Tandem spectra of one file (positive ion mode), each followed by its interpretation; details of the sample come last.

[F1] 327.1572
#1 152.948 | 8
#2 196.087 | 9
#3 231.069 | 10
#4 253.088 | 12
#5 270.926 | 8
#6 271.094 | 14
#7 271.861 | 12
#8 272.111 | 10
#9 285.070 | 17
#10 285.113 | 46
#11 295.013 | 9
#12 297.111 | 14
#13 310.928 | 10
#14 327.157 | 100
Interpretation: Composition C20H23O4+; not identified further. This scan alone may not settle the call. Elutes at 480 s.

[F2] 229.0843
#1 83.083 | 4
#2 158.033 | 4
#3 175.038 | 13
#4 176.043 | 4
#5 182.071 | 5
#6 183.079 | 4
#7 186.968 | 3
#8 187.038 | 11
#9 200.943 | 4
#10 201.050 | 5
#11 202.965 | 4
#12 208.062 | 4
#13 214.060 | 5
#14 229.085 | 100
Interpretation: Tentative composition C14H13O3+. Elutes at 483 s.

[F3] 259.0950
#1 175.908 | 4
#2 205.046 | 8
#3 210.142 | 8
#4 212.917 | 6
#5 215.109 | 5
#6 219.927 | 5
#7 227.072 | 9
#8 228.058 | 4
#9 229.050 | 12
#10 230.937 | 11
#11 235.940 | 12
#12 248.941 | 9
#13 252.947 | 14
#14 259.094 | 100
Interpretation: Tentative composition C15H15O4+. This scan alone may not settle the call. Elutes at 484 s.

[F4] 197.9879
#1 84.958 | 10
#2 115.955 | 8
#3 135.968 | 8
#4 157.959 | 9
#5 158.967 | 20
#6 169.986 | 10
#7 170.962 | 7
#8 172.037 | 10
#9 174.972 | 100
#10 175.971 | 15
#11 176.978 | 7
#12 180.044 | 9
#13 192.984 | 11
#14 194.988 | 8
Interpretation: Likely inorganic or metal-containing ion. This scan alone may not settle the call. (p = 0.77). Elutes at 507 s.

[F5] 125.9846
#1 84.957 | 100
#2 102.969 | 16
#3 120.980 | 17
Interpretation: Reads as calcium adduct ion (CaC3H4NO2+). (p = 0.89). Elutes at 509 s.

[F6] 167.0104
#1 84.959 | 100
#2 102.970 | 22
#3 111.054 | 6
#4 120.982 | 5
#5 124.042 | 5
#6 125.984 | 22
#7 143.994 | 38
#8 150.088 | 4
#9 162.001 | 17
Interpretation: Likely inorganic or metal-containing ion. (p = 0.80). Elutes at 510 s.

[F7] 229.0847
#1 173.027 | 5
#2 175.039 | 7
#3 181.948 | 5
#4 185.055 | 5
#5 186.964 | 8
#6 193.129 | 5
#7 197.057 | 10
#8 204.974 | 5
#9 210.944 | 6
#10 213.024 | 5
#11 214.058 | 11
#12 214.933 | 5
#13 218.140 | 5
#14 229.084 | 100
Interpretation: Composition C14H13O3+; not identified further. This scan alone may not settle the call. Elutes at 517 s.

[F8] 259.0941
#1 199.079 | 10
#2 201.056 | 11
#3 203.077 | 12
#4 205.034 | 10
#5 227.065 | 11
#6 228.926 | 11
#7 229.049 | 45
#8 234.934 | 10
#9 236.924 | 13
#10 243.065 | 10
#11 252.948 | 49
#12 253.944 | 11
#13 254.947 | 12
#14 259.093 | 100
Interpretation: Not annotated. Elutes at 519 s.

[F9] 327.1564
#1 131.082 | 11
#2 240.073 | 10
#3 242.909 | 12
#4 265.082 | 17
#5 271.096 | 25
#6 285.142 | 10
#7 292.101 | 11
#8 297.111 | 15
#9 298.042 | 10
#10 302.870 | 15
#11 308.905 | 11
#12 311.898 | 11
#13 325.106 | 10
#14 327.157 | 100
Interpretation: Tentative composition C20H23O4+. This scan alone may not settle the call. Elutes at 523 s.

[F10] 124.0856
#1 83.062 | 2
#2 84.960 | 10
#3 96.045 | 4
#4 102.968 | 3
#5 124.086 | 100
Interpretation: Tentative composition C6H10N3+. This scan alone may not settle the call. Elutes at 542 s.

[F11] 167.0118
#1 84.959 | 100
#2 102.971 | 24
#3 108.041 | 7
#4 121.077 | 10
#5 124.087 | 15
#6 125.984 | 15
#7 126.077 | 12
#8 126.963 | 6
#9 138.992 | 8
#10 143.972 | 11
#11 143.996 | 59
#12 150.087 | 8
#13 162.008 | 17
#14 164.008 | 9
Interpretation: Likely inorganic or metal-containing ion. (p = 0.80). Elutes at 544 s.

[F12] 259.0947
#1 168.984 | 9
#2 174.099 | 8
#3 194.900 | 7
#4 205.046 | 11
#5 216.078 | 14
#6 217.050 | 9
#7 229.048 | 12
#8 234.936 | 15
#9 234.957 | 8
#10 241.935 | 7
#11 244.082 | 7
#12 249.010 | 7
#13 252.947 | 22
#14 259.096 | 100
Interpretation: Composition C15H15O4+; not identified further. This scan alone may not settle the call. Elutes at 549 s.

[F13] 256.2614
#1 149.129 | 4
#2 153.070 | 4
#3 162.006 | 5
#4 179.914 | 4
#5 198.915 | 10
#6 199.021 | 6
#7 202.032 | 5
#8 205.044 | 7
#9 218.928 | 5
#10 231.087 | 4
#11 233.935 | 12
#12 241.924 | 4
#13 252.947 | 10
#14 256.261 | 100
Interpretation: Tentative composition C16H34NO+. This scan alone may not settle the call. Elutes at 549 s.

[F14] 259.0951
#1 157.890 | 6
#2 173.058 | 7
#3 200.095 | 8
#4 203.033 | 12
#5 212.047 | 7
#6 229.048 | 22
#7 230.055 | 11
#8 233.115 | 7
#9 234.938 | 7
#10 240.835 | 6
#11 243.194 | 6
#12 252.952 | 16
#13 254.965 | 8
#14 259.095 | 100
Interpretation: Composition C15H15O4+; not identified further. This scan alone may not settle the call. Elutes at 587 s.

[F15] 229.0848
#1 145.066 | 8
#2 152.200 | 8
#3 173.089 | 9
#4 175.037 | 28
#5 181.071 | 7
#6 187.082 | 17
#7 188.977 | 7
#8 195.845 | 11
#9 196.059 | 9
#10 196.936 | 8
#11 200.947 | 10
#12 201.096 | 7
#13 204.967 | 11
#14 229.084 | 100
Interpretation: Composition C14H13O3+; not identified further. This scan alone may not settle the call. Elutes at 615 s.

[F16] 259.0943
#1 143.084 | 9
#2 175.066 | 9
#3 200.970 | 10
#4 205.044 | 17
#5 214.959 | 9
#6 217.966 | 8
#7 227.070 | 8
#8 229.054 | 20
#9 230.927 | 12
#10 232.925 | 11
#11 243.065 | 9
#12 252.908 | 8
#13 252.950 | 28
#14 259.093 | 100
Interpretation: Unknown. Elutes at 619 s.

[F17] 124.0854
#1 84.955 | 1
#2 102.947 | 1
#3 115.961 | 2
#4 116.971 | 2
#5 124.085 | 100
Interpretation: Likely inorganic or metal-containing ion. This scan alone may not settle the call. (p = 0.70). Elutes at 640 s.

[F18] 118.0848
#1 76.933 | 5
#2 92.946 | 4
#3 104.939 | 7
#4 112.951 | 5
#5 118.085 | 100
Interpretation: Likely inorganic or metal-containing ion. This scan alone may not settle the call. (p = 0.72). Elutes at 653 s.

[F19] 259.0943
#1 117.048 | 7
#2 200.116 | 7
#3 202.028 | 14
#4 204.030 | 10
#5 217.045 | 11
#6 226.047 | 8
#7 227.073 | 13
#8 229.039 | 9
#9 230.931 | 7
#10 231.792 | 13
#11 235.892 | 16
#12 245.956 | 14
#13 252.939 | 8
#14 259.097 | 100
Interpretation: Composition C15H15O4+; not identified further. This scan alone may not settle the call. Elutes at 653 s.

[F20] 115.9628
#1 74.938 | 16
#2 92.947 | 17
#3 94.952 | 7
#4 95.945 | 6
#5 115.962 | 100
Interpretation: Likely inorganic or metal-containing ion. (p = 0.80). Elutes at 663 s.

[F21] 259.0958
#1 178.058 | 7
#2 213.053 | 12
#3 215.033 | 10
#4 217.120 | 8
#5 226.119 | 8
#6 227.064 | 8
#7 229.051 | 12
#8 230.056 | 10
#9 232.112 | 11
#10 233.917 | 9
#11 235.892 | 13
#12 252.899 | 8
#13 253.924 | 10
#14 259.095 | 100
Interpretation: Tentative composition C15H15O4+. Elutes at 679 s.

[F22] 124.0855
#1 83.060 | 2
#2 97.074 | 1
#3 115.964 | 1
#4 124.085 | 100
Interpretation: Likely inorganic or metal-containing ion. This scan alone may not settle the call. (p = 0.75). Elutes at 709 s.

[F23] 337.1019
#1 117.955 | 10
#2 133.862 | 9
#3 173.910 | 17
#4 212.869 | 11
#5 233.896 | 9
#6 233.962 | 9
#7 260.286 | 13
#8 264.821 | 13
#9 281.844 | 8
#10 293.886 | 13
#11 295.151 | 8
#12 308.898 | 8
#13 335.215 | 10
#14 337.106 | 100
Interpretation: Tentative composition C18H18NaO5+. This scan alone may not settle the call. Elutes at 719 s.

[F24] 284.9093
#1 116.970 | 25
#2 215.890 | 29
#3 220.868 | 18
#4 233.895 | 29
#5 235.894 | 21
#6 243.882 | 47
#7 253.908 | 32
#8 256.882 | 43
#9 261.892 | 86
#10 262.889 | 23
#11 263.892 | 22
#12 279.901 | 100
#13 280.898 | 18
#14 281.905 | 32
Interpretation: Likely inorganic or metal-containing ion. This scan alone may not settle the call. (p = 0.75). Elutes at 729 s.

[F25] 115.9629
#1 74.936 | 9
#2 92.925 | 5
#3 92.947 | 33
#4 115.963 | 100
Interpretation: Likely inorganic or metal-containing ion. This scan alone may not settle the call. (p = 0.78). Elutes at 738 s.

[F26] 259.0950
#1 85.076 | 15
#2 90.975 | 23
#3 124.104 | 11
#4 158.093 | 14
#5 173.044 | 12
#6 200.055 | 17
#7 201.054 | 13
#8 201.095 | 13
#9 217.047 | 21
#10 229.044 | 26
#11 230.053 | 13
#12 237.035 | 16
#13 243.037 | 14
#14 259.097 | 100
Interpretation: Composition C15H15O4+; not identified further. This scan alone may not settle the call. Much of the strong signal is not assigned to this ion. Elutes at 745 s.

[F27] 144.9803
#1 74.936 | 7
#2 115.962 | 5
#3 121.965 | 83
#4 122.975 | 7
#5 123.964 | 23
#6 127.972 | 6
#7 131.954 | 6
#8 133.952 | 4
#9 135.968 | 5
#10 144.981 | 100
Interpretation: Tentative composition C2H7ClO3P+. This scan alone may not settle the call. Elutes at 748 s.

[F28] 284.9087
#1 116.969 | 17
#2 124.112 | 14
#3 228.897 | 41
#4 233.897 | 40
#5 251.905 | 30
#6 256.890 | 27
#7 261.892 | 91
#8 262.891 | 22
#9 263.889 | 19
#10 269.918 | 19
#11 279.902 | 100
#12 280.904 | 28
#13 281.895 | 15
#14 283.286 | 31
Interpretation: Likely inorganic or metal-containing ion. This scan alone may not settle the call. (p = 0.61). Elutes at 764 s.

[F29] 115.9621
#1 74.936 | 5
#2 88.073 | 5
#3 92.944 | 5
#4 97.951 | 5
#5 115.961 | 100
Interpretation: Likely inorganic or metal-containing ion. This scan alone may not settle the call. (p = 0.77). Elutes at 768 s.

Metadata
Organism or sample type: Citrus sinensis
Mass spectrometer: maXis 4G
Preparation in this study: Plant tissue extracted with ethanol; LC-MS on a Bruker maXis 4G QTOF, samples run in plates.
Sample: strain: Temple; hlb disease rating: 3; genotype: rootstock: Cleopatra Mandarin; material: Budwood
Project: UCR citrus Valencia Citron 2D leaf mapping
